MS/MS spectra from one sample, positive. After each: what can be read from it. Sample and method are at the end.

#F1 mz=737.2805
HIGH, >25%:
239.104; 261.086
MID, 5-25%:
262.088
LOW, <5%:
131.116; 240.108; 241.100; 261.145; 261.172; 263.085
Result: Tentative formulas, best first: C26H50N4O18P+ (100% of fragment height). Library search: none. tR 7.5 min. Energy setting: 57.

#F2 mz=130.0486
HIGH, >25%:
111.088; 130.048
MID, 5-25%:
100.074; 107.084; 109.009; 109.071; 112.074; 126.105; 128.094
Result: Tentative composition C5H8NO3+. tR 7.5 min. Energy setting: 8.

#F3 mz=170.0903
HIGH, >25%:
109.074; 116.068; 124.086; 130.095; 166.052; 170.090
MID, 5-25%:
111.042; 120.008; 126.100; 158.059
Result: Composition C7H12N3O2+; not identified further. This scan alone may not settle the call. tR 7.5 min. Energy setting: 11.

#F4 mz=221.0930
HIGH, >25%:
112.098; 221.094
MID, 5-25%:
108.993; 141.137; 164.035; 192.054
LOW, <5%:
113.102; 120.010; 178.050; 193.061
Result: Tentative composition C8H17N2O3S+. Another ion of the same compound would help confirm this. tR 7.5 min. Energy setting: 15.
Peaks: m/z 221.094 C8H17N2O3S+ (precursor); m/z 141.137 C8H17N2+ loss of SO3; m/z 120.010 C3H6NO2S+ loss of C5H11NO

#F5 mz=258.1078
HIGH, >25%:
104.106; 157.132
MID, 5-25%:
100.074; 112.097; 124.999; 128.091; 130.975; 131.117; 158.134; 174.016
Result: Composition C8H21NO6P+; not identified further. This scan alone may not settle the call. tR 7.5 min. Energy setting: 18.

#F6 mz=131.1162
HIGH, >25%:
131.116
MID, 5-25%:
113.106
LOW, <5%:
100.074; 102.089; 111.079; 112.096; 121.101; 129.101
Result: Tentative composition C6H15N2O+. Possibly formed in the source. tR 7.5 min. Energy setting: 8.

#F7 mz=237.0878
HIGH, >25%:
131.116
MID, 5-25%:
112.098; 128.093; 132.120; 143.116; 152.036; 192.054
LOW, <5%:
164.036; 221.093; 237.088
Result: Tentative composition C16H13O2+. Possibly formed in the source. Much of the strong signal is not assigned to this ion. tR 7.6 min. Energy setting: 16.5.

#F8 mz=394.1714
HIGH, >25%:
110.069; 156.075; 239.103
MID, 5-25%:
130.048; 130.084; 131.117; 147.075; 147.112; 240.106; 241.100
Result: Fragments with one fitting formula: 156.075 C6H10N3O2+, 147.075 C5H11N2O3+, 130.048 C5H8NO3+. Formula: undetermined. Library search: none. tR 7.6 min. Energy setting: 29.

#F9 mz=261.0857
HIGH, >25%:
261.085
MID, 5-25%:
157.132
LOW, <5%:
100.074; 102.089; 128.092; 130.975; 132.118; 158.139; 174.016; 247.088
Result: Composition C8H18N2NaO4S+; not identified further. Another ion of the same compound would help confirm this. tR 7.6 min. Energy setting: 18.

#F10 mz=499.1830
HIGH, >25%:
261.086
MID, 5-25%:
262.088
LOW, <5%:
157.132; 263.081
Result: Tentative composition C16H36N4NaO8S2+. tR 7.7 min. Energy setting: 37.

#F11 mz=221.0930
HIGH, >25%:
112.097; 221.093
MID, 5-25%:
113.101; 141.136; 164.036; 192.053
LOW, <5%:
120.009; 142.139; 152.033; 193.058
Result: Composition C8H17N2O3S+; not identified further. Another ion of the same compound would help confirm this. tR 7.7 min. Energy setting: 15.

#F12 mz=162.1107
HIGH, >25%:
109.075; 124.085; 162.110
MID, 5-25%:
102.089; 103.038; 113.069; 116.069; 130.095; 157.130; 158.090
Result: Tentative composition C7H16NO3+. The call may need more than this one scan. tR 7.8 min. Energy setting: 10.5.

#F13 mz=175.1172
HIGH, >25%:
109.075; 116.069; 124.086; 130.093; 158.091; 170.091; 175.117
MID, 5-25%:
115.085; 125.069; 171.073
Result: Composition C6H15N4O2+; not identified further. This scan alone may not settle the call. tR 7.8 min. Energy setting: 12.

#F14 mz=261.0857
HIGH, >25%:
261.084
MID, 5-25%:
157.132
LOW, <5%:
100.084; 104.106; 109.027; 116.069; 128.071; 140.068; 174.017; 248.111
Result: [M+Na]+ of C8H18N2O4S; best candidate, uncertain: 4-(2-Hydroxyethyl)-1-piperazineethanesulfonic acid, O=S(=O)(O)CCN1CCN(CCO)CC1. tR 7.9 min. Energy setting: 18.
Peaks: m/z 261.084 C8H18N2NaO4S+ (precursor); m/z 174.017 C4H9NNaO3S+ loss of C4H9NO; m/z 157.132 C8H17N2O+ loss of HNaO3S; m/z 116.069 C5H10NO2+ loss of C3H8NNaO2S; m/z 109.027 C6H5O2+ loss of C2H13N2NaO2S; m/z 104.106 C5H14NO+ loss of C3H4NNaO3S
Chance of each structure for C8H18N2O4S [M+Na]+: 0.61 4-(2-Hydroxyethyl)-1-piperazineethanesulfonic acid, O=S(=O)(O)CCN1CCN(CCO)CC1; 0.39 not listed

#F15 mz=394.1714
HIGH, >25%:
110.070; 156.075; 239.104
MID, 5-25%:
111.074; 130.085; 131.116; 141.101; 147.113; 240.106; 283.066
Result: Fragments with one fitting formula: 156.075 C6H10N3O2+, 130.085 C6H12NO2+, 110.070 C5H8N3+. Often a marker: 110.070 (histidine immonium); isomers are possible. Formula: undetermined. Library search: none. tR 7.9 min. Energy setting: 29.

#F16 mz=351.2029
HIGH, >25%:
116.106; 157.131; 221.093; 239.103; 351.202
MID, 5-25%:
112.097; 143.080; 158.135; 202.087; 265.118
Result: Fragments with one fitting formula: 143.080 C6H11N2O2+. Formula: undetermined. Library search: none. tR 8.0 min. Energy setting: 26.

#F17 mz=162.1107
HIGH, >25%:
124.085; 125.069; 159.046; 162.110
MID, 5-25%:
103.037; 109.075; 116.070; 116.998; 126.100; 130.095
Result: Tentative composition C7H16NO3+. The call may need more than this one scan. Much of the strong signal is not assigned to this ion. tR 8.0 min. Energy setting: 10.5.

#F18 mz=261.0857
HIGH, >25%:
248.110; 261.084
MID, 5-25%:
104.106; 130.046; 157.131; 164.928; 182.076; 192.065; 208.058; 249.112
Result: Composition C8H18N2NaO4S+; not identified further. Another ion of the same compound would help confirm this. tR 8.0 min. Energy setting: 18.

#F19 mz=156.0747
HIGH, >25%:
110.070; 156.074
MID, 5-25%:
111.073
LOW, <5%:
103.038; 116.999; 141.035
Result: [M+H]+ of C6H9N3O2, probably histidine, NC(Cc1c[nH]cn1)C(=O)O. Likely class: Carboxylic acids and derivatives. This scan alone may not settle the call. tR 8.0 min. Energy setting: 10.
Peaks: m/z 156.074 C6H10N3O2+ (precursor); m/z 110.070 C5H8N3+ histidine immonium
Chance of each structure for C6H9N3O2 [M+H]+: 0.86 histidine, NC(Cc1c[nH]cn1)C(=O)O; 0.14 not listed

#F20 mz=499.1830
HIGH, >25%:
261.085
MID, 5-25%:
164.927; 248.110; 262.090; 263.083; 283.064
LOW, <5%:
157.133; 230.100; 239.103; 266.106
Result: Tentative composition C16H36N4NaO8S2+. tR 8.0 min. Energy setting: 37.
Peaks: m/z 283.064 C10H19O5S2+; m/z 164.927 CH2NaO4S2+; m/z 157.133 C8H17N2O+

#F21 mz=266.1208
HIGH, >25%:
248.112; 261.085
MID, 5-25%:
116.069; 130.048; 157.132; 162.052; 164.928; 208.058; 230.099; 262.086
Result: Tentative composition C10H20NO7+. This scan alone may not settle the call. Much of the strong signal is not assigned to this ion. tR 8.0 min. Energy setting: 19.

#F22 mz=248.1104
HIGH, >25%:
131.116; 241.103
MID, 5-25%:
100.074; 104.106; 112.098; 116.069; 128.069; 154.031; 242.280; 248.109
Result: Tentative composition C10H18NO6+. Another ion of the same compound would help confirm this. tR 8.0 min. Energy setting: 17.

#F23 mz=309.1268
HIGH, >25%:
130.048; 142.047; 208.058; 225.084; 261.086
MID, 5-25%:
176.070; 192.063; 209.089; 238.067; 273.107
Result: C11H21N2O8+; most likely C11H20N2O8 as [M+H]+. No structure assigned. tR 8.1 min. Energy setting: 22.
Peaks: m/z 273.107 C11H17N2O6+ loss of 2 H2O; m/z 209.089 C10H13N2O3+ loss of CH8O5; m/z 208.058 C10H10NO4+ loss of CH11NO4; m/z 192.063 C10H10NO3+ loss of CH11NO5; m/z 176.070 C10H10NO2+ loss of CH11NO6; m/z 130.048 C5H8NO3+ loss of C6H13NO5
Chance of each structure for C11H20N2O8 [M+H]+: 0.41 NC(=O)CCC(NCC(=O)C(O)C(O)C(O)CO)C(=O)O; 0.59 not listed

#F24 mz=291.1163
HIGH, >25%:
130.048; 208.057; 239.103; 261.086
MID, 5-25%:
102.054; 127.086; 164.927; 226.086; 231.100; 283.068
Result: Tentative composition C11H19N2O7+. tR 8.1 min. Energy setting: 21.

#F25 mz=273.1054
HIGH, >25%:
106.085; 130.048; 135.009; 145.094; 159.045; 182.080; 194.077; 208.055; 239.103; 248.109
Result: Tentative composition C11H17N2O6+. Another ion of the same compound would help confirm this. tR 8.1 min. Energy setting: 19.

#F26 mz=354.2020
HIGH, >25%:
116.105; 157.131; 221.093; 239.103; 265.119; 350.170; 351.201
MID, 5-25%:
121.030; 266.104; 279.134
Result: Formula: undetermined. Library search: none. tR 8.1 min. Energy setting: 26.

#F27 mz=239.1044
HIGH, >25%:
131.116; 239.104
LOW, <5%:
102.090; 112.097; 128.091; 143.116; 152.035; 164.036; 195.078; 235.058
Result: [M+H]+ of C8H18N2O4S, probably 4-(2-Hydroxyethyl)-1-piperazineethanesulfonic acid, O=S(=O)(O)CCN1CCN(CCO)CC1. Likely class: Diazinanes. This scan alone may not settle the call. tR 8.1 min. Energy setting: 17.
Peaks: m/z 239.104 C8H19N2O4S+ (precursor); m/z 195.078 C6H15N2O3S+ loss of C2H4O; m/z 164.036 C5H10NO3S+ loss of C3H9NO; m/z 131.116 C6H15N2O+ (*N1CCN(CCO)CC1); m/z 102.090 C5H12NO+ loss of C3H7NO3S
Chance of each structure for C8H18N2O4S [M+H]+: 0.79 4-(2-Hydroxyethyl)-1-piperazineethanesulfonic acid, O=S(=O)(O)CCN1CCN(CCO)CC1; 0.21 not listed

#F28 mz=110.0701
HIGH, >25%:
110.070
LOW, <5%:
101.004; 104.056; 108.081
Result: Tentative composition C5H8N3+. Possibly formed in the source. tR 8.1 min. Energy setting: 6.

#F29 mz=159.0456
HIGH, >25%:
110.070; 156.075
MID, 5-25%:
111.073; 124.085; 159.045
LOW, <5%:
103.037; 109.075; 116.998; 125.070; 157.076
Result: Fragments with one fitting formula: 110.070 C5H8N3+. Often a marker: 110.070 (histidine immonium); isomers are possible. Formula: undetermined. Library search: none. tR 8.1 min. Energy setting: 10.

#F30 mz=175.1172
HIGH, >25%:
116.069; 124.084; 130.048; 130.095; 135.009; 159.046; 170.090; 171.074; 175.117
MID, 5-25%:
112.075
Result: Tentative composition C6H15N4O2+. Much of the strong signal is not assigned to this ion. tR 8.1 min. Energy setting: 12.

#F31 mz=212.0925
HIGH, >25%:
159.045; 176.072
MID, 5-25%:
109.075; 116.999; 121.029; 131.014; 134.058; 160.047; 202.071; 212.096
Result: Mass differences fit 2 H2O to 176.072. Fragments with one fitting formula: 109.075 C6H9N2+. Tentative formulas, best first: C7H18NO4S+ (40% of fragment height). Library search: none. tR 8.2 min. Energy setting: 14.5.

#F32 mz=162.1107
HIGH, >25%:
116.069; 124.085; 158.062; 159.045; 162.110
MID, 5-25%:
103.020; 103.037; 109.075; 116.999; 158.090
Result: Tentative composition C7H16NO3+. The call may need more than this one scan. Much of the strong signal is not assigned to this ion. tR 8.2 min. Energy setting: 10.5.

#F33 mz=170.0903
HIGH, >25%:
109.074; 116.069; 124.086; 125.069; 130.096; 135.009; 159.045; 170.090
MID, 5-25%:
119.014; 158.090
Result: Composition C7H12N3O2+; not identified further. This scan alone may not settle the call. tR 8.2 min. Energy setting: 11.

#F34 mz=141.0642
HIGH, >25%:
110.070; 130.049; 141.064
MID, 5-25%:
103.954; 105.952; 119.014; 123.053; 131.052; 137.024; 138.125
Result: Formula: undetermined. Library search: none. tR 8.2 min. Energy setting: 9.

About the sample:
Species: Homo sapiens
Mass spectrometer: Agilent 6550 QTOF
Method: HILIC positive mode
Material: follicular fluid
Sample: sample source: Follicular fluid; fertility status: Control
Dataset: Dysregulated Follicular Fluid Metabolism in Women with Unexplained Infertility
